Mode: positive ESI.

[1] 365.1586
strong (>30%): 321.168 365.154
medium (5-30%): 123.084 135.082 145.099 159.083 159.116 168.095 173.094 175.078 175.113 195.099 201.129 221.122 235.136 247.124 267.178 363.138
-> Losses from the precursor: CO2 to 321.168. Fragments with one fitting formula: 159.116 C12H15+. tR 3.4 min.

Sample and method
Sample origin: Atta texana
MS platform: maXis
Sample metadata: method: C18 reversed phase LC, maXis Q-TOF, ESI positive; setting: trash location TT; material: ant trash material; extract: dichloromethane-methanol (2:1)
Project: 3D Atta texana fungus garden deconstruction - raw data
